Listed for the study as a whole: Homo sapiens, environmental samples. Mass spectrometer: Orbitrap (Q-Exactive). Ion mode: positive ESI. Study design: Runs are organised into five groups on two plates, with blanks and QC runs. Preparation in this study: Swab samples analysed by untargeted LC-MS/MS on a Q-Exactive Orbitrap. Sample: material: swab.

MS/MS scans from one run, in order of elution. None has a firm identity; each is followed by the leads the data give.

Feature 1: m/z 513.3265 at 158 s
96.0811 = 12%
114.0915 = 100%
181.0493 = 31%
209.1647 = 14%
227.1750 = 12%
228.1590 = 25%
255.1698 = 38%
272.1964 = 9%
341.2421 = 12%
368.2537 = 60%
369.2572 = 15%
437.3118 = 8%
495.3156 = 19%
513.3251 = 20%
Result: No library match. Tentative formulas, best first: C25H45N4O7+ (85% of fragment height). Precursor loses H2O to 495.3156. Small ions: 114.0915 C6H12NO+, 96.0811 C6H10N+.

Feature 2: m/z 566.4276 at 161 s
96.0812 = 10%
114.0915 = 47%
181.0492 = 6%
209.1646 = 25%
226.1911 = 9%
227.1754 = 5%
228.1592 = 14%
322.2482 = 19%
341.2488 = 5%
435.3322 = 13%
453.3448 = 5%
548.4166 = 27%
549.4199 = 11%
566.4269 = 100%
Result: [M+H]+ of C30H55N5O5; best candidate, uncertain: O=C1CCCCCNC(=O)CCCCCNC(=O)CCCCCNC(=O)CCCCCNC(=O)CCCCCN1. (p = 0.56).
Candidates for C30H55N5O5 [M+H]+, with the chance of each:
  56% O=C1CCCCCNC(=O)CCCCCNC(=O)CCCCCNC(=O)CCCCCNC(=O)CCCCCN1
  44% none of these
Fragment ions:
  m/z 96.0812 C6H10N+
  m/z 114.0915 C6H12NO+
  m/z 181.0492 C9H9O4+
  m/z 209.1646 C12H21N2O+
  m/z 226.1911 C12H24N3O+
  m/z 227.1754 C12H23N2O2+
  m/z 228.1592 C12H22NO3+
  m/z 322.2482 C18H32N3O2+
  m/z 435.3322 C24H43N4O3+ loss of C6H13NO2
  m/z 453.3448 C24H45N4O4+ loss of C6H11NO
  m/z 548.4166 C30H54N5O4+ loss of H2O
  m/z 566.4269 C30H56N5O5+ precursor

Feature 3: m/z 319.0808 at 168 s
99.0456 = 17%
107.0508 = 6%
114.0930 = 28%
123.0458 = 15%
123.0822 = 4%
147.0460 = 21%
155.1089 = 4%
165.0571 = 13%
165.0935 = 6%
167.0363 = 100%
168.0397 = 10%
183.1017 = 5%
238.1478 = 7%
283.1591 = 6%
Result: Ion formula C16H15O7+; adduct and structure open. A better scan would help confirm this. Much of the strong signal is not assigned to this ion.

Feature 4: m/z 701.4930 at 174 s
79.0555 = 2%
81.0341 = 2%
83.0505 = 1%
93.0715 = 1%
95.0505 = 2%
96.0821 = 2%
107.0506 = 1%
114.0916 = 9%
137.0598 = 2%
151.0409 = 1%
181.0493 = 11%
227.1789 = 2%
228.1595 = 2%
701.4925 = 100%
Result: C36H66N6NaO6+; most likely C36H66N6O6 as [M+Na]+. No structure assigned. This ion alone may not settle the call. (p = 0.82).
Fragment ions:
  m/z 81.0341 C5H5O+
  m/z 114.0916 C6H12NO+
  m/z 137.0598 C8H9O2+
  m/z 227.1789 C17H23+
  m/z 228.1595 C12H22NO3+
  m/z 701.4925 C36H66N6NaO6+ precursor

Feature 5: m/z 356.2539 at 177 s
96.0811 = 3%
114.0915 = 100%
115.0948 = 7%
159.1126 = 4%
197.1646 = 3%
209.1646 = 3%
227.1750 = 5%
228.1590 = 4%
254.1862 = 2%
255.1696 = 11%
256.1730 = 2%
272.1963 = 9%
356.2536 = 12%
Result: C18H34N3O4+; most likely C18H33N3O4 as [M+H]+. No structure assigned. Class: Fatty Acyls. (p = 0.87).
Fragment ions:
  m/z 114.0915 C6H12NO+
  m/z 227.1750 C12H23N2O2+ loss of C6H11NO2
  m/z 228.1590 C12H22NO3+ loss of C6H12N2O
  m/z 255.1696 C13H23N2O3+ loss of C5H11NO
  m/z 272.1963 C13H26N3O3+ loss of C5H8O
  m/z 356.2536 C18H34N3O4+ precursor

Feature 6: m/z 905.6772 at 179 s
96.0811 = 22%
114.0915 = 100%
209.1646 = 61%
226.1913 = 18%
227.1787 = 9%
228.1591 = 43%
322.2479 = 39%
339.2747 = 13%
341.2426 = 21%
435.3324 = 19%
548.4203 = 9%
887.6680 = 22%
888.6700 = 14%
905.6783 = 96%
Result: C48H89N8O8+; most likely C24H44N4O4 as [2M+H]+. No structure assigned. This ion alone may not settle the call. (p = 0.76).
Fragment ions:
  m/z 96.0811 C6H10N+
  m/z 114.0915 C6H12NO+
  m/z 209.1646 C12H21N2O+
  m/z 226.1913 C12H24N3O+
  m/z 227.1787 C17H23+
  m/z 228.1591 C12H22NO3+
  m/z 322.2479 C18H32N3O2+
  m/z 339.2747 C18H35N4O2+
  m/z 341.2426 C18H33N2O4+
  m/z 887.6680 C48H87N8O7+ loss of H2O
  m/z 905.6783 C48H89N8O8+ precursor

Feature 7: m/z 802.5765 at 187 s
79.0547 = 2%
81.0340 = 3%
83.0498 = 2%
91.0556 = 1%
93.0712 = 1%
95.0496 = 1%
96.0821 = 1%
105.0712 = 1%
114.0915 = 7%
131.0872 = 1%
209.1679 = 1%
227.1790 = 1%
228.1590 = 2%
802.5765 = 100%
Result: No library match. Formula: undetermined. Small ions: 114.0915 C6H12NO+, 95.0496 C6H7O+, 83.0498 C5H7O+, 81.0340 C5H5O+, 79.0547 C6H7+.

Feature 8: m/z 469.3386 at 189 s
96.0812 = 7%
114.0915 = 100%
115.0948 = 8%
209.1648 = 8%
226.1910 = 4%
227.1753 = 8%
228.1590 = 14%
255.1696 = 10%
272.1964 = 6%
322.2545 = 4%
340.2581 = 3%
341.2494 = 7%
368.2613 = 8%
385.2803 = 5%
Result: Ion formula probably C24H45N4O5+. (p = 0.51).
Fragment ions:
  m/z 96.0812 C6H10N+
  m/z 114.0915 C6H12NO+
  m/z 209.1648 C12H21N2O+
  m/z 227.1753 C12H23N2O2+
  m/z 228.1590 C12H22NO3+
  m/z 255.1696 C13H23N2O3+
  m/z 272.1964 C13H26N3O3+ loss of C11H19NO2
  m/z 385.2803 C19H37N4O4+ loss of C5H8O

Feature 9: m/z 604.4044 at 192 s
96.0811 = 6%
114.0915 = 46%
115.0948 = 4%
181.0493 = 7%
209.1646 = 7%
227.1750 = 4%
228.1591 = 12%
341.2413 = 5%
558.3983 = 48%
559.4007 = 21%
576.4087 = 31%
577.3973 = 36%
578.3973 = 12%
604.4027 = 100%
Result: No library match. Formula: undetermined. Precursor loses CO to 576.4087, CH2O2 to 558.3983. Small ions: 114.0915 C6H12NO+, 96.0811 C6H10N+.

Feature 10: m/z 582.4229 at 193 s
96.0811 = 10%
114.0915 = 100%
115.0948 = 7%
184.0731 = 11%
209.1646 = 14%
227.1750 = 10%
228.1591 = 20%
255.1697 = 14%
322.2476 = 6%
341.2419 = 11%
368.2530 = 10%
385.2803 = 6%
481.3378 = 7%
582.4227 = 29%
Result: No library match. Formula: undetermined. Small ions: 114.0915 C6H12NO+, 96.0811 C6H10N+.

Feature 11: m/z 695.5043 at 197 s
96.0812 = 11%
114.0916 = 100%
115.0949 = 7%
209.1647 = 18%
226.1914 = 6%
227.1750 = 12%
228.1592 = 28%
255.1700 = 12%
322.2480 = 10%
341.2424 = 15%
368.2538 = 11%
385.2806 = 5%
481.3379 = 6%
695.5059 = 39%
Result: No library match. Formula: undetermined. Small ions: 114.0916 C6H12NO+, 96.0812 C6H10N+.

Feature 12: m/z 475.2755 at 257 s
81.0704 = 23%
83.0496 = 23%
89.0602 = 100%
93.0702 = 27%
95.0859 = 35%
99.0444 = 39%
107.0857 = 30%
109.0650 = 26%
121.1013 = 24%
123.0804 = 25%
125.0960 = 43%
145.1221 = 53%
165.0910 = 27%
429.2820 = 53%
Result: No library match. Tentative formulas, best first: C21H39N4O8+ (100% of fragment height). Small ions: 109.0650 C7H9O+, 107.0857 C8H11+, 99.0444 C5H7O2+, 95.0859 C7H11+, 93.0702 C7H9+, 89.0602 C4H9O2+, 83.0496 C5H7O+, 81.0704 C6H9+. Possible markers: 89.0602 (polyethylene glycol unit).

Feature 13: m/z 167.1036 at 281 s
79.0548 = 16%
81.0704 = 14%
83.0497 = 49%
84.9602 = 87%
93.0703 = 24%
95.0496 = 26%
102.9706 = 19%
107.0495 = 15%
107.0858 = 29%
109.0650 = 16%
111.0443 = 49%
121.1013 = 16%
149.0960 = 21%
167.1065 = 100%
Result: Ion formula C10H15O2+; adduct and structure open. (p = 0.92).
Fragment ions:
  m/z 79.0548 C6H7+ loss of C4H8O2
  m/z 81.0704 C6H9+ loss of C4H6O2
  m/z 83.0497 C5H7O+ loss of C5H8O
  m/z 93.0703 C7H9+ loss of C3H6O2
  m/z 95.0496 C6H7O+ loss of C4H8O
  m/z 107.0495 C7H7O+ loss of C3H8O
  m/z 107.0858 C8H11+ loss of C2H4O2
  m/z 109.0650 C7H9O+ loss of C3H6O
  m/z 111.0443 C6H7O2+ loss of C4H8
  m/z 149.0960 C10H13O+ loss of H2O
  m/z 167.1065 C10H15O2+ precursor

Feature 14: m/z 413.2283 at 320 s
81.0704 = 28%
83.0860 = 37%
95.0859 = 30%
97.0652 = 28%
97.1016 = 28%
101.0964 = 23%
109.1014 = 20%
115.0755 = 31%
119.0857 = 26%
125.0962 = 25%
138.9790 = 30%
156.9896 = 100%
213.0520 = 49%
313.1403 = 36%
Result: Ion formula probably C18H38O8P+. (p = 0.53).
Fragment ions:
  m/z 81.0704 C6H9+
  m/z 83.0860 C6H11+
  m/z 95.0859 C7H11+
  m/z 97.0652 C6H9O+
  m/z 97.1016 C7H13+
  m/z 101.0964 C6H13O+
  m/z 109.1014 C8H13+
  m/z 115.0755 C6H11O2+
  m/z 119.0857 C9H11+
  m/z 138.9790 C2H4O5P+
  m/z 156.9896 C2H6O6P+
  m/z 213.0520 C6H14O6P+
  m/z 313.1403 C12H26O7P+ loss of C6H12O

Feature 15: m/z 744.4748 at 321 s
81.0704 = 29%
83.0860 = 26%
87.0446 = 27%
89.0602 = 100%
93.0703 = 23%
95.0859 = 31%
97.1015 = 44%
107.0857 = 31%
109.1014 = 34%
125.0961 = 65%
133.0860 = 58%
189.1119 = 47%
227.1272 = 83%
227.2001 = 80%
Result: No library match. Tentative formulas, best first: C35H70NO15+ (100% of fragment height). Small ions: 133.0860 C6H13O3+, 109.1014 C8H13+, 107.0857 C8H11+, 97.1015 C7H13+, 95.0859 C7H11+, 93.0703 C7H9+, 89.0602 C4H9O2+, 87.0446 C4H7O2+, 83.0860 C6H11+, 81.0704 C6H9+. Possible markers: 133.0860 (polyethylene glycol unit), 89.0602 (polyethylene glycol unit).

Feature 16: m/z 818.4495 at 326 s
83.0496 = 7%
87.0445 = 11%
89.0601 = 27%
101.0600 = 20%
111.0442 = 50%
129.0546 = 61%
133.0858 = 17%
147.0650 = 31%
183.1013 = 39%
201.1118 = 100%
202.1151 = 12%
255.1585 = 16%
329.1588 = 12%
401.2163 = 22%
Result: [M+NH4]+ of C40H64O16; best candidate, uncertain: O=C1CCCCC(=O)OCCCCOC(=O)CCCCC(=O)OCCCCOC(=O)CCCCC(=O)OCCCCOC(=O)CCCCC(=O)OCCCCO1. (p = 0.57).
Candidates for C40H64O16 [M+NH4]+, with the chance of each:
  57% O=C1CCCCC(=O)OCCCCOC(=O)CCCCC(=O)OCCCCOC(=O)CCCCC(=O)OCCCCOC(=O)CCCCC(=O)OCCCCO1
  43% none of these
Fragment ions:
  m/z 83.0496 C5H7O+
  m/z 87.0445 C4H7O2+
  m/z 89.0601 C4H9O2+
  m/z 101.0600 C5H9O2+
  m/z 111.0442 C6H7O2+
  m/z 129.0546 C6H9O3+
  m/z 133.0858 C6H13O3+
  m/z 147.0650 C6H11O4+
  m/z 183.1013 C10H15O3+
  m/z 201.1118 C10H17O4+
  m/z 255.1585 C14H23O4+
  m/z 329.1588 C16H25O7+
  m/z 401.2163 C20H33O8+

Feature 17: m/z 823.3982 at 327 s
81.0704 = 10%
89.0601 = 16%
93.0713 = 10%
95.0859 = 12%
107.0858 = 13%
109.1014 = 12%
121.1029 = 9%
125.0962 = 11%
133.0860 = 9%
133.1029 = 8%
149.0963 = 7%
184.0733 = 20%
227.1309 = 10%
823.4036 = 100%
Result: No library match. Formula: undetermined. Small ions: 149.0963 C10H13O+, 133.0860 C6H13O3+, 109.1014 C8H13+, 107.0858 C8H11+, 95.0859 C7H11+, 89.0601 C4H9O2+, 81.0704 C6H9+. Possible markers: 133.0860 (polyethylene glycol unit), 89.0601 (polyethylene glycol unit).
